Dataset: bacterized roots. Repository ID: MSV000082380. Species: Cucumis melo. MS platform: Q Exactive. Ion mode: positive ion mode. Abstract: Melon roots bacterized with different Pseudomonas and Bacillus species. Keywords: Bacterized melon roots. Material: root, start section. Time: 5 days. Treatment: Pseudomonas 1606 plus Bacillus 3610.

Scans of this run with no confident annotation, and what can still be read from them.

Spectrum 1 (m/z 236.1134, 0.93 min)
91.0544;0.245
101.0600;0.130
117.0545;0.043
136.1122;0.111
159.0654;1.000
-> [M+NH4]+ of C9H14O6, probably triacetin, CC(=O)OCC(COC(C)=O)OC(C)=O. Confidence 0.87.
Peaks:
  159.0654: C7H11O4+ (C2H7NO2 lost)
  117.0545: C5H9O3+ (C4H9NO3 lost)
  101.0600: C5H9O2+ (C4H9NO4 lost)
  91.0544: C7H7+ (C2H11NO6 lost)
Possible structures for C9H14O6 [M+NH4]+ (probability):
  triacetin, CC(=O)OCC(COC(C)=O)OC(C)=O (87%)
  1,1-diacetyloxypropan-2-yl acetate, CC(=O)OC(C)C(OC(C)=O)OC(C)=O (4%)
  other (9%)

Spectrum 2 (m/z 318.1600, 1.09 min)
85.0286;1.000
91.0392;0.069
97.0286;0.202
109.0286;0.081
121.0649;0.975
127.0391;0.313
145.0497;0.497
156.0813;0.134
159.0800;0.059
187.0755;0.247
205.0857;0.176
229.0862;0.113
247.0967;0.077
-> Low-mass fragments fit 156.0813 C11H10N+, 127.0391 C6H7O3+, 121.0649 C8H9O+, 109.0286 C6H5O2+, 97.0286 C5H5O2+, 91.0392 C3H7O3+, 85.0286 C4H5O2+. No confident formula. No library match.

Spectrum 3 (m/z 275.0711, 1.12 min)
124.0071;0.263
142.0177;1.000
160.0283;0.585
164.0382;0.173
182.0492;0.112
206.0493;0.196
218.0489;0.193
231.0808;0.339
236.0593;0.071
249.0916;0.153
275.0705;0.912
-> Probably not a sample metabolite as such: calcium adduct ion, CaC12H15N2O3+. Confidence 0.83.

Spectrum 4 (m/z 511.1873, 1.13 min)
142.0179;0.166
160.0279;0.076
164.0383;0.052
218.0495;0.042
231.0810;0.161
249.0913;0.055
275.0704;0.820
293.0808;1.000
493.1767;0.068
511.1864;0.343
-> Formula candidates: C25H32N2NaO6S+ 0.24. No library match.

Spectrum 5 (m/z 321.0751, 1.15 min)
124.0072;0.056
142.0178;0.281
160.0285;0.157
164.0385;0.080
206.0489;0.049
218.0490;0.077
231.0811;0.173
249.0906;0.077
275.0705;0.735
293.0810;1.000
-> Best ion formula, uncertain: C19H13O5+. Confidence 0.64.
Peaks:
  293.0810: C18H13O4+ (CO lost)
  275.0705: C18H11O3+ (CH2O2 lost)
  249.0906: C17H13O2+ (C2O3 lost)
  231.0811: C17H11O+ (C2H2O4 lost)

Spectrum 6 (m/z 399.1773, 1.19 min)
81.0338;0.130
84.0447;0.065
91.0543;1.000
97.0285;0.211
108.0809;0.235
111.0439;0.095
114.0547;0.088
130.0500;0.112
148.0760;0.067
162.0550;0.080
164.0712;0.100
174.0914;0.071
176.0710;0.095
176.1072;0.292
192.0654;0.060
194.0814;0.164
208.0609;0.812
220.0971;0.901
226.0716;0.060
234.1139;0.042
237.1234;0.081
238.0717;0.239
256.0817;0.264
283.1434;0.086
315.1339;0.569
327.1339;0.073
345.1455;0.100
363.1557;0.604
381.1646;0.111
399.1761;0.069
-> Likely metal adduct ion. Confidence 0.61.

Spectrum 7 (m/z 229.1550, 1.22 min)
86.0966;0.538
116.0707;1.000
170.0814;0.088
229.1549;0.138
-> Tentatively H-Ile-Pro-OH, CCC(C)C(N)C(=O)N1CCCC1C(=O)O or a related isomer (C11H20N2O3, [M+H]+). Class: Carboxylic acids and derivatives. Confidence 0.51.
Peaks:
  229.1549: C11H21N2O3+ precursor
  170.0814: C8H12NO3+ (C3H9N lost)
  116.0707: C5H10NO2+ (C6H11NO lost)
  86.0966: C5H12N+ (C6H9NO3 lost)
Possible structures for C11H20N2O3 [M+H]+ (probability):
  H-Ile-Pro-OH, CCC(C)C(N)C(=O)N1CCCC1C(=O)O (18%)
  Leucylproline, CC(C)CC(N)C(=O)N1CCCC1C(=O)O (14%)
  other (68%)

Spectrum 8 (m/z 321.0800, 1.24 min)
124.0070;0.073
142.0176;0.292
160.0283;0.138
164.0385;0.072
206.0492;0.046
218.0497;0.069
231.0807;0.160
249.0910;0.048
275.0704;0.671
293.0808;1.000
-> Probably not a sample metabolite as such: calcium adduct ion, CaC18H17O3+. Confidence 0.65.
